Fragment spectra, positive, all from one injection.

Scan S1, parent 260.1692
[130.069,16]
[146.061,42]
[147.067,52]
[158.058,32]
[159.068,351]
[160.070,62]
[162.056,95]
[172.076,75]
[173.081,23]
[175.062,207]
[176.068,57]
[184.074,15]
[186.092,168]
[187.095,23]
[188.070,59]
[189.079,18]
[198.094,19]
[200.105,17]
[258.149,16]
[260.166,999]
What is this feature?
Likely calcium adduct ion: CaC15H26N+. RT = 3.8 min

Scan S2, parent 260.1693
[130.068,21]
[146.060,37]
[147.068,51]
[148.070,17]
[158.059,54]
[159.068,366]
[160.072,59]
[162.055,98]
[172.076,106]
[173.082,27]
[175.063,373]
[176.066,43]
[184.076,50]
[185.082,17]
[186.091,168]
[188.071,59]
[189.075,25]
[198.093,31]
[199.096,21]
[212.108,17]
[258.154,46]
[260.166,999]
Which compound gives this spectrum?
Likely calcium adduct ion: CaC15H26N+. RT = 3.9 min

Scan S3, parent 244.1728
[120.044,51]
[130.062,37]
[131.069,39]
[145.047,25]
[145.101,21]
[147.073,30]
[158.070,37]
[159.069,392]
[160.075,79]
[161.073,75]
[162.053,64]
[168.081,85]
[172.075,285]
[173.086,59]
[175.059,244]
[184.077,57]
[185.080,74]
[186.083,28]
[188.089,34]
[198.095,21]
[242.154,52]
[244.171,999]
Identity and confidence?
C16H22NO+; most likely C16H21NO as [M+H]+. No structure assigned. RT = 3.9 min

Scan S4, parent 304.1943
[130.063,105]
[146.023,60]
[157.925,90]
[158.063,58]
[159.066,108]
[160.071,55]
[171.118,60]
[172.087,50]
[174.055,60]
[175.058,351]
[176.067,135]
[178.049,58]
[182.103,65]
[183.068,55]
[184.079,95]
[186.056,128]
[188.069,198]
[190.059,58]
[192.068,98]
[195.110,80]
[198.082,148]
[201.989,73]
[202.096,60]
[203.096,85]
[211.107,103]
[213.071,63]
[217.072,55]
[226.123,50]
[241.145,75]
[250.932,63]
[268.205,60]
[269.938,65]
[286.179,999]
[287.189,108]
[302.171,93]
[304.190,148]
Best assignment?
Ion formula probably C18H26NO3+. This scan alone may not settle the call. RT = 3.9 min.
Annotated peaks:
- m/z 304.190 C18H26NO3+ precursor
- m/z 286.179 C18H24NO2+ (loss of H2O)
- m/z 226.123 C15H16NO+ (loss of C3H10O2)
- m/z 192.068 C10H10NO3+ (loss of C8H16)
- m/z 188.069 C11H10NO2+ (loss of C7H16O)
- m/z 178.049 C9H8NO3+ (loss of C9H18)
- m/z 174.055 C10H8NO2+ (loss of C8H18O)
- m/z 171.118 C13H15+ (loss of C5H11NO3)

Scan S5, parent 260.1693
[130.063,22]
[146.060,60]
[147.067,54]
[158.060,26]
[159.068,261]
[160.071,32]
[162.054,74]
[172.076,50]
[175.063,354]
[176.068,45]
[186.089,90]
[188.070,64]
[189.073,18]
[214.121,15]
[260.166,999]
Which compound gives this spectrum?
Likely calcium adduct ion: CaC15H26N+. RT = 4.0 min

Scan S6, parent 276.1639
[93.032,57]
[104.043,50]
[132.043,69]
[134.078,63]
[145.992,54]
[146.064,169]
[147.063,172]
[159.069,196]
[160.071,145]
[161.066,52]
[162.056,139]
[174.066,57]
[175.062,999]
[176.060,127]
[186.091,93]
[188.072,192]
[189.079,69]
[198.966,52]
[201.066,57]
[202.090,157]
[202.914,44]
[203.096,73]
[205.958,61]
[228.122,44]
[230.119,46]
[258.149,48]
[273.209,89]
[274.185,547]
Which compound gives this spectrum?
Likely calcium adduct ion: CaC15H26NO+. This scan alone may not settle the call. RT = 4.0 min

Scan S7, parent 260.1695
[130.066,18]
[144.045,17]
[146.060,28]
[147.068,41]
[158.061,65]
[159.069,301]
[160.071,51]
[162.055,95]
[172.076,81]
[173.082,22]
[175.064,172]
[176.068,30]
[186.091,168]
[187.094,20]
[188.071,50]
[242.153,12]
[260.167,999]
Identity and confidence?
Likely calcium adduct ion: CaC15H26N+. RT = 4.0 min

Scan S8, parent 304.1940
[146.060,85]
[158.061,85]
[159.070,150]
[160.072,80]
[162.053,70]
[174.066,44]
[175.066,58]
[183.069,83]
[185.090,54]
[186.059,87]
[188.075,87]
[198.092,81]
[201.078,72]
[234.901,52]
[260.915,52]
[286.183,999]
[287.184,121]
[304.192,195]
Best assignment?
Ion formula probably C18H26NO3+. This scan alone may not settle the call. RT = 4.0 min.
Annotated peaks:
- m/z 286.183 C18H24NO2+ (loss of H2O)
- m/z 162.053 C9H8NO2+ (loss of C9H18O)
- m/z 158.061 C10H8NO+ (loss of C8H18O2)
- m/z 146.060 C9H8NO+ (loss of C9H18O2)

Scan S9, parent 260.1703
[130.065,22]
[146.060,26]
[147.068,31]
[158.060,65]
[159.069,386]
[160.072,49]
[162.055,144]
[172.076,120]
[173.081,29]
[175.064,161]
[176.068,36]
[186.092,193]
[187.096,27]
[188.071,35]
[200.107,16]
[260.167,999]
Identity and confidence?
Likely calcium adduct ion: CaC15H26N+. RT = 4.0 min

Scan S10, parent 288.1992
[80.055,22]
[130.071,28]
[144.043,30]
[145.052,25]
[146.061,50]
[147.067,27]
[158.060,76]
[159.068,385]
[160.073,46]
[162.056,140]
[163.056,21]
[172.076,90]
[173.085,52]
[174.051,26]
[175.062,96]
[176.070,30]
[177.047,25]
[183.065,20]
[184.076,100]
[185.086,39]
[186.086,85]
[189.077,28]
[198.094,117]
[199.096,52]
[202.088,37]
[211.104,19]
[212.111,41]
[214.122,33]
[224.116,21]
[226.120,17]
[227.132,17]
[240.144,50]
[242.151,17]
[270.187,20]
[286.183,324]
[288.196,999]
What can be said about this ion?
Ion formula probably C18H26NO2+. RT = 4.0 min.
Annotated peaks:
- m/z 288.196 C18H26NO2+ precursor
- m/z 270.187 C18H24NO+ (loss of H2O)
- m/z 214.122 C14H16NO+ (loss of C4H10O)
- m/z 202.088 C12H12NO2+ (loss of C6H14)
- m/z 176.070 C10H10NO2+ (loss of C8H16)
- m/z 172.076 C11H10NO+ (loss of C7H16O)
- m/z 162.056 C9H8NO2+ (loss of C9H18)
- m/z 158.060 C10H8NO+ (loss of C8H18O)
- m/z 146.061 C9H8NO+ (loss of C9H18O)
- m/z 144.043 C9H6NO+ (loss of C9H20O)

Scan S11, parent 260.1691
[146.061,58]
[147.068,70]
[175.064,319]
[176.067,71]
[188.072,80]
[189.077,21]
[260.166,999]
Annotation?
C16H22NO2+; most likely C16H21NO2 as [M+H]+. No structure assigned. RT = 4.2 min.
Structure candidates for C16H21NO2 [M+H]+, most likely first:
- 2-heptyl-3-hydroxy-4(1H)-Quinolone, CCCCCCCc1nc2ccccc2c(O)c1O 25%
- not listed 75%
Annotated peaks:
- m/z 260.166 C16H22NO2+ precursor
- m/z 188.072 C11H10NO2+ (loss of C5H12)
- m/z 146.061 C9H8NO+ (loss of C7H14O)

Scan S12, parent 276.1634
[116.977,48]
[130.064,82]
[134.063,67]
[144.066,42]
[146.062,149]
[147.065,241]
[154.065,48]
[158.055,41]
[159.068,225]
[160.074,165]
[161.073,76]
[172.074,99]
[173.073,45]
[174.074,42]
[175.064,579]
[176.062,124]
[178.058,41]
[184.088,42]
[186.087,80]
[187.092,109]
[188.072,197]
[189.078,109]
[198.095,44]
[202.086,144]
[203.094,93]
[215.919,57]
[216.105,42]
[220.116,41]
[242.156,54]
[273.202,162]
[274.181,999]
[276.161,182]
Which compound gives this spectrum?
Likely calcium adduct ion: CaC15H26NO+. This scan alone may not settle the call. RT = 4.2 min

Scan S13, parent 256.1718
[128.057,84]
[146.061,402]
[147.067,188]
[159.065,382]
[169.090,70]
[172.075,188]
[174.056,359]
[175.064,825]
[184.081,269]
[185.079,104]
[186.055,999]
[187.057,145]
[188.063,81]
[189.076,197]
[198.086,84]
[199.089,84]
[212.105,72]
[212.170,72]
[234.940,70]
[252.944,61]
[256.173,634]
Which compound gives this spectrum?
Likely calcium adduct ion: CaC13H28O2+. RT = 4.2 min

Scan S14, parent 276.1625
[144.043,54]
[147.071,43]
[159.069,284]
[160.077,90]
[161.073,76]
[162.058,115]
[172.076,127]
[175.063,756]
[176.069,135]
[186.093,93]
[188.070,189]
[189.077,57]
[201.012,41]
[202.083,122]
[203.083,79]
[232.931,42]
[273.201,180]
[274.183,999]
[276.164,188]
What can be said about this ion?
Ion formula probably C16H22NO3+. This scan alone may not settle the call. RT = 4.3 min

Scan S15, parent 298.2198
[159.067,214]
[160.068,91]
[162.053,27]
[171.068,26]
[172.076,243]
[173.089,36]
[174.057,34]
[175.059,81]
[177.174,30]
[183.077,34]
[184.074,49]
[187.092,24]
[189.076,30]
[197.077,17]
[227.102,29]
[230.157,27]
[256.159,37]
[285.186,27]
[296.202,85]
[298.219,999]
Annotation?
Ion formula probably C20H28NO+. This scan alone may not settle the call. RT = 4.3 min

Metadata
Organism or sample type: Pseudomonas aeruginosa
Instrument: microTOF LC
Sample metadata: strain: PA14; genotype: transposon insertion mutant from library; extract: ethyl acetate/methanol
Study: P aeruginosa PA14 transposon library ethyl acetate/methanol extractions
Tags: proteomics
